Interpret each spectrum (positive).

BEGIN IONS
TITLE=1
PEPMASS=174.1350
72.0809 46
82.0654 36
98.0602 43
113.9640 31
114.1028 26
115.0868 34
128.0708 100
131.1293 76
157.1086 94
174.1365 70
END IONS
Ion C6H16N5O+, likely [M+H]+ of C6H15N5O; structure open. RT 93 s.
Fragment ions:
72.0809 = C4H10N+
114.1028 = C5H12N3+ (CH4N2O lost)
115.0868 = C5H11N2O+ (CH5N3 lost)
131.1293 = C5H15N4+ (HNCO lost)
157.1086 = C6H13N4O+ (NH3 lost)
174.1365 = C6H16N5O+ precursor
Possible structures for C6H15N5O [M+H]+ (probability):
4-(diaminomethylideneamino)butylurea, N=C(N)NCCCCNC(N)=O (in silico) 0.20
none of these 0.80

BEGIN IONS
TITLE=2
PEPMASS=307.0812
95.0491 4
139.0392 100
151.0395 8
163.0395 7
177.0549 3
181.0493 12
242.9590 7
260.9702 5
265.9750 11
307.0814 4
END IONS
Likely Epigallocatechin, Oc1cc(O)c2c(c1)OC(c1cc(O)c(O)c(O)c1)C(O)C2 (C15H14O7, [M+H]+). RT 322 s.
Fragment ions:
139.0392 = C7H7O3+
151.0395 = C8H7O3+
163.0395 = C9H7O3+
181.0493 = C9H9O4+ from *C1Oc2cc(O)cc(O)c2CC1O
307.0814 = C15H15O7+ precursor
Possible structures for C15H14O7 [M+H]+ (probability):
Epigallocatechin, Oc1cc(O)c2c(c1)OC(c1cc(O)c(O)c(O)c1)C(O)C2 0.85
none of these 0.15

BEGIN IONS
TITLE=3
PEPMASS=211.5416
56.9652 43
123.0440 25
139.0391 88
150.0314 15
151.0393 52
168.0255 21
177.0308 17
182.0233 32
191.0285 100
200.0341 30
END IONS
Formula: undetermined. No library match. RT 363 s.

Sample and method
Organism: Camellia sinensis
Mass spectrometer: Thermo Q-Exactive Focus
Study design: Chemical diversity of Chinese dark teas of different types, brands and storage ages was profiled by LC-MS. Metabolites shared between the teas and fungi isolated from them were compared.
Time: 2 years storage
Factory: Hunan Baishaxi Tea Factory Co. Ltd
Treatment: Fuzhuan brick tea
Material: dark tea leaves
Dataset: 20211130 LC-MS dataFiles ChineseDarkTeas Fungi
Keywords: Chinese dark teas, fungi
Repository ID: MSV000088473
